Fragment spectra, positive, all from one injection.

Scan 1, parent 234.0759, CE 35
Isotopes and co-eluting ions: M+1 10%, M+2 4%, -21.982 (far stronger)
85.0287 : 369 C4H5O2+, 112.0731 : 140 C4H11NNaO+, 144.9926 : 1000 C3H6NaO3S+ loss of C4H11NO, 155.0699 : 33, 163.0036 : 31, 173.0807 : 72, 175.0875 : 72, 217.1067 : 57, 234.0761 : 355 C7H17NNaO4S+ precursor
ID: Tentatively C[N+](C)(CCO)CCCS(=O)(=O)[O-] (C7H17NO4S, [M+Na]+). Likely class: Organic sulfonic acids and derivatives. (p = 0.57). Elutes at 4.0 min.
Ranked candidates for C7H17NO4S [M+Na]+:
- C[N+](C)(CCO)CCCS(=O)(=O)[O-]: 57%
- other: 43%

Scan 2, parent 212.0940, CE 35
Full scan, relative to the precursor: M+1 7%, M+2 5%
58.0658 : 5 C3H8N+, 72.0812 : 17 C4H10N+, 90.0916 : 67 C4H12NO+, 123.0108 : 56 C3H7O3S+ loss of C4H11NO, 168.0683 : 36 C5H14NO3S+ loss of C2H4O, 212.0943 : 1000 C7H18NO4S+ precursor
ID: Composition C7H18NO4S+; not identified further. Likely class: Organic sulfonic acids and derivatives. (p = 1.00). Elutes at 4.3 min.
Ranked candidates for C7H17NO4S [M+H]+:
- C[N+](C)(CCO)CCCS(=O)(=O)[O-]: 30%
- other: 70%

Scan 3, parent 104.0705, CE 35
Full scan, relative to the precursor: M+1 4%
56.0501 : 298 C3H6N+ loss of CH4O2, 57.0340 : 205 C3H5O+ loss of CH5NO, 58.0657 : 75 C3H8N+ loss of CH2O2, 61.0112 : 1000, 75.0445 : 77 C3H7O2+ loss of CH3N, 86.0603 : 991 C4H8NO+ loss of H2O, 104.0706 : 915 C4H10NO2+ precursor
ID: Composition C4H10NO2+; not identified further. (p = 1.00). Elutes at 4.7 min.

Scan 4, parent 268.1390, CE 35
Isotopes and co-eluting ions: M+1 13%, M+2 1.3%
86.0967 : 130 C5H12N+, 132.1015 : 102 C6H14NO2+, 137.0453 : 1000 C5H5N4O+
ID: Ion C11H18N5O3+, likely [M+H]+ of C11H17N5O3; structure open. Likely class: Carboxylic acids and derivatives. (p = 0.90). Elutes at 4.3 min.

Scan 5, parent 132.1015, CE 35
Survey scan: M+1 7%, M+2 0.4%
86.0967 : 1000 C5H12N+ loss of CH2O2, 114.0549 : 31, 132.1016 : 42 C6H14NO2+ precursor
ID: Ion C6H14NO2+, likely [M+H]+ of C6H13NO2; structure open. Likely class: Carboxylic acids and derivatives. (p = 0.77). Elutes at 4.2 min.
Ranked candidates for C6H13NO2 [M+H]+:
- Isoleucine, CCC(C)C(N)C(=O)O: 27%
- Leucine, CC(C)CC(N)C(=O)O: 5%
- other: 68%

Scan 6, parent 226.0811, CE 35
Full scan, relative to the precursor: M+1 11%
112.0505 : 1000 C4H6N3O+, 190.0607 : 53 C9H8N3O2+ loss of 2 H2O
ID: Tentatively Ancitabine, N=c1ccn2c(n1)OC1C(O)C(CO)OC12 (C9H11N3O4, [M+H]+). (p = 0.60). Elutes at 4.0 min.
Ranked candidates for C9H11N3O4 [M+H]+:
- Ancitabine, N=c1ccn2c(n1)OC1C(O)C(CO)OC12: 60%
- 3'-deoxy-3',4'-didehydro-cytidine, Nc1ccn(C2OC(CO)=CC2O)c(=O)n1: 8%
- N=c1ccn2c(n1)OCC1C(O)C(O)OC12: 8%
- N=c1ccn2c(n1)OC1C(CO)C(O)OC12: 7%
- other: 17%

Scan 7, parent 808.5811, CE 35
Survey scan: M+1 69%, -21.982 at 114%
86.0961 : 76 C5H12N+, 136.1680 : 79, 184.0732 : 1000 C5H15NO4P+, 249.9879 : 81, 278.6911 : 81, 402.3871 : 82
ID: Ion C46H83NO8P+, likely [M+H]+ of C46H82NO8P; structure open. Likely class: Glycerophospholipids. (p = 0.83). Elutes at 4.1 min.

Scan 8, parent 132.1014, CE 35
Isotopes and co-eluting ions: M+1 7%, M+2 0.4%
86.0967 : 1000 C5H12N+ loss of CH2O2, 132.1014 : 35 C6H14NO2+ precursor
ID: Ion C6H14NO2+, likely [M+H]+ of C6H13NO2; structure open. Likely class: Carboxylic acids and derivatives. (p = 0.72). Elutes at 4.6 min.
Ranked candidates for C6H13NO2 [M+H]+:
- Leucine, CC(C)CC(N)C(=O)O: 32%
- Isoleucine, CCC(C)C(N)C(=O)O: 12%
- 3-aminopentan-3-yl formate, CCC(N)(CC)OC=O: 5%
- Norleucine, CCCCC(N)C(=O)O: 3%
- other: 48%

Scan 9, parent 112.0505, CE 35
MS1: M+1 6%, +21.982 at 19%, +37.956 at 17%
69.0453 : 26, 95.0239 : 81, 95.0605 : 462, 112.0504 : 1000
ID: Composition C4H6N3O+; not identified further. Elutes at 4.7 min.

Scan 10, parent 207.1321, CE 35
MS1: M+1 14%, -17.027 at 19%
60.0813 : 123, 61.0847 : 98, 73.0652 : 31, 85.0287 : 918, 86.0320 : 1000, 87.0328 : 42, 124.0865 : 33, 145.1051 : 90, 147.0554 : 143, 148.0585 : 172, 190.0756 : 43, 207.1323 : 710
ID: Best ion formula, uncertain: C8H19N2O4+. Another ion of the same compound would help confirm this. Elutes at 4.9 min.

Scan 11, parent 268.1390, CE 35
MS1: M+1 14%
86.0967 : 184 C5H12N+, 132.1015 : 126 C6H14NO2+, 137.0454 : 1000 C5H5N4O+
ID: Ion C11H18N5O3+, likely [M+H]+ of C11H17N5O3; structure open. Likely class: Carboxylic acids and derivatives. (p = 0.90). Elutes at 4.8 min.

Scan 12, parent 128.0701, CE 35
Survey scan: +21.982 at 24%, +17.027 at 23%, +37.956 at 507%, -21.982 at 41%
51.9791 : 175, 84.0447 : 1000 C4H6NO+ loss of C2H4O, 84.0808 : 274 C5H10N+ loss of CO2, 85.0647 : 217 C5H9O+ loss of HNCO, 101.8813 : 218
ID: Ion C6H10NO2+, likely [M+H]+ of C6H9NO2; structure open. (p = 0.86). Elutes at 3.9 min.

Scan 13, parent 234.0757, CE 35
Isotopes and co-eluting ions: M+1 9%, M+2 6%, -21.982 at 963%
112.0731 : 190 C4H11NNaO+, 144.9925 : 1000 C3H6NaO3S+ loss of C4H11NO, 163.0032 : 67 C3H8NaO4S+ loss of C4H9N, 173.0807 : 65, 217.1065 : 55, 234.0754 : 331 C7H17NNaO4S+ precursor
ID: Tentatively C[N+](C)(CCO)CCCS(=O)(=O)[O-] (C7H17NO4S, [M+Na]+). Likely class: Organic sulfonic acids and derivatives. (p = 0.58). Elutes at 4.6 min.
Ranked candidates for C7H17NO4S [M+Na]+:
- C[N+](C)(CCO)CCCS(=O)(=O)[O-]: 58%
- other: 42%

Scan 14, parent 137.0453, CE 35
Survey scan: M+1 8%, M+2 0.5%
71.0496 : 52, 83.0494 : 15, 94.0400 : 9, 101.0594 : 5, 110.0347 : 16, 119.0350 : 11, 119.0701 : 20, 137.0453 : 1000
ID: Composition C5H5N4O+; not identified further. Elutes at 4.2 min.

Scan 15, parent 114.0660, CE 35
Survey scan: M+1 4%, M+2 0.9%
72.0448 : 31 C3H6NO+ loss of CH2N2, 86.0715 : 104 C3H8N3+ loss of CO, 104.0819 : 9, 114.0661 : 1000 C4H8N3O+ precursor
ID: [M+H]+ of C4H7N3O, probably Creatinine, CN1CC(=O)NC1=N. (p = 0.71). Elutes at 4.0 min.
Ranked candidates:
- Creatinine, CN1CC(=O)NC1=N as [M+H]+: 71%
- Creatine, CN(CC(=O)O)C(=N)N as [M+H-H2O]+: 5%
- other: 24%

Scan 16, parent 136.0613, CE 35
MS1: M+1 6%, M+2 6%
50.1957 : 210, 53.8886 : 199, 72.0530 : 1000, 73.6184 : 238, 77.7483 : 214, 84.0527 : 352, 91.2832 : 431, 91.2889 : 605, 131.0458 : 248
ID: Best ion formula, uncertain: C5H6N5+. Much of the strong signal is not assigned to this ion. Elutes at 4.1 min.

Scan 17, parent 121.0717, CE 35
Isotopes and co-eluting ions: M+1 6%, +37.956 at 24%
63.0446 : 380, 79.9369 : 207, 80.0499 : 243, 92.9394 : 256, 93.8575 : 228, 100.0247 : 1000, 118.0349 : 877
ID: No confident formula. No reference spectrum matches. Elutes at 4.5 min.

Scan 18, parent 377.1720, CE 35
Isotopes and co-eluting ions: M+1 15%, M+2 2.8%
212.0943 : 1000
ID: Candidate ion formulas, none certain: C16H29N2O6S+, score 0.22. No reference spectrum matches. Elutes at 4.0 min.

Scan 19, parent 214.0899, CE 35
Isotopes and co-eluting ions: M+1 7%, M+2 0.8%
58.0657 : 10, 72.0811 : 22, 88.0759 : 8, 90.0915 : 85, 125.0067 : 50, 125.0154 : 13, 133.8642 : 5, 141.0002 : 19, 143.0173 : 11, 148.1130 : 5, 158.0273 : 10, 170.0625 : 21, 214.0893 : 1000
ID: Losses from the precursor: C4H8 to 158.0273. Small ions: 90.0915 C4H12NO+, 88.0759 C4H10NO+, 72.0811 C4H10N+, 58.0657 C3H8N+. No confident formula. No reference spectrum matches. Elutes at 3.9 min.

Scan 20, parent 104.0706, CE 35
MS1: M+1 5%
57.0341 : 137 C3H5O+ loss of CH5NO, 58.0657 : 61 C3H8N+ loss of CH2O2, 86.0603 : 1000 C4H8NO+ loss of H2O, 104.0706 : 883 C4H10NO2+ precursor
ID: Tentatively 3-aminoisobutanoic acid, CC(CN)C(=O)O or a related isomer (C4H9NO2, [M+H]+). (p = 0.70). Elutes at 4.0 min.
Ranked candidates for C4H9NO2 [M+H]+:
- 3-aminoisobutanoic acid, CC(CN)C(=O)O: 40%
- other: 60%

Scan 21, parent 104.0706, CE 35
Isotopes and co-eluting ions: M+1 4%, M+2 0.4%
57.0341 : 133 C3H5O+ loss of CH5NO, 58.0656 : 61 C3H8N+ loss of CH2O2, 86.0603 : 1000 C4H8NO+ loss of H2O, 87.0443 : 40, 104.0706 : 851 C4H10NO2+ precursor
ID: Tentatively 3-aminoisobutanoic acid, CC(CN)C(=O)O or a related isomer (C4H9NO2, [M+H]+). (p = 0.70). Elutes at 4.3 min.
Ranked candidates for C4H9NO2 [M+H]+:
- 3-aminoisobutanoic acid, CC(CN)C(=O)O: 40%
- other: 60%

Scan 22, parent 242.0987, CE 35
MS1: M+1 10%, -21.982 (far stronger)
112.0369 : 114 C3H7NNaO2+, 126.0659 : 802, 153.0516 : 106 C6H10NaO3+ loss of C3H7NO2, 172.1151 : 46, 224.0884 : 200 C9H15NNaO4+ loss of H2O, 242.0990 : 1000 C9H17NNaO5+ precursor
ID: Tentatively pantothenic acid, CC(C)(CO)C(O)C(=O)NCCC(=O)O (C9H17NO5, [M+Na]+). Likely class: Organooxygen compounds. (p = 0.68). Elutes at 3.8 min.
Ranked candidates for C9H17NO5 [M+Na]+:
- pantothenic acid, CC(C)(CO)C(O)C(=O)NCCC(=O)O: 68%
- CC(C)(CO)C(O)C(=O)OCCC(N)=O: 5%
- 3-[(2,4-dihydroxy-4-methylpentanoyl)amino]propanoic acid, CC(C)(O)CC(O)C(=O)NCCC(=O)O: 4%
- other: 23%

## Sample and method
Organism or sample type: Mus musculus
Acquired on: Thermo Q Exactive Orbitrap
Preparation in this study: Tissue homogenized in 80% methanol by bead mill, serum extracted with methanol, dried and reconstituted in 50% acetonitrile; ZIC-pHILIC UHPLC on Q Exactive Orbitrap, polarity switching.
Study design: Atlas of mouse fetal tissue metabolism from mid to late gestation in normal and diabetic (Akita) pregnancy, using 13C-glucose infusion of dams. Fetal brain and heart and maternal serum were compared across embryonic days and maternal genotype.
Time: embryonic day 15
Treatment: 13C-glucose infusion of dam for 3 hours
Health: normal pregnancy (euglycemic)
Material: fetal brain
Genotype: wild type dam
Data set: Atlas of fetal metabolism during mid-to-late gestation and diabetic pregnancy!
